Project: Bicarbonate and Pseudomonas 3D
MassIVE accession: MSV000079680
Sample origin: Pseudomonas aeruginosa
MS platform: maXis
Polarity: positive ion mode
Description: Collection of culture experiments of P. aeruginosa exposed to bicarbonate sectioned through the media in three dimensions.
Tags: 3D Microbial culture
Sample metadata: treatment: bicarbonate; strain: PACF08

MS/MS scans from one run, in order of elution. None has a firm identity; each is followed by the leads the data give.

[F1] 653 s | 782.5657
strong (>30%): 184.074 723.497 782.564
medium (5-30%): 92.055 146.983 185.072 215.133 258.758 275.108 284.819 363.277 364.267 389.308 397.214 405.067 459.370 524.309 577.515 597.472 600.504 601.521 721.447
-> Ion formula probably C42H82NNaO8P+. Likely class: Glycerophospholipids.
Peak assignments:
  m/z 782.564 precursor
  m/z 723.497 C39H73NaO8P+
  m/z 601.521 C39H69O4+
  m/z 600.504 C33H72NNaO4P+
  m/z 524.309 C26H48NNaO6P+
  m/z 389.308 C28H39N+•
  m/z 146.983 C4H4O4P+

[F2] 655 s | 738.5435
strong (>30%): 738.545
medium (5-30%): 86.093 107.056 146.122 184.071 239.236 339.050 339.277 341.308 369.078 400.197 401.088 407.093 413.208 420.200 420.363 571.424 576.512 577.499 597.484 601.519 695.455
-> Ion formula probably C42H77NO7P+.

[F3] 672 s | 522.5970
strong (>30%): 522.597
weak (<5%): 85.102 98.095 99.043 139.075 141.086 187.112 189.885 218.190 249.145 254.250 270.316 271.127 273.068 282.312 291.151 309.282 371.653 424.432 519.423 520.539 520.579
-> Ion formula probably C36H76N+.

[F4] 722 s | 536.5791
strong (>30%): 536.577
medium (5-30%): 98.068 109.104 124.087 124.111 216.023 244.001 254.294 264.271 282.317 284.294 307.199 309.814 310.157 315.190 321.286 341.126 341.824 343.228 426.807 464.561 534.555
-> Ion formula probably C36H74NO+. This scan alone may not settle the call.

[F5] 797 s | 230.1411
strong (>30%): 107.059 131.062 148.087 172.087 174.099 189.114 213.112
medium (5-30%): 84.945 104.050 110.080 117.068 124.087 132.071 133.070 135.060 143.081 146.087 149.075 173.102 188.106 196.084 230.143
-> Ion formula probably C12H16N5+. This spectrum alone may not be enough to confirm it. Much of the strong signal is not assigned to this ion.
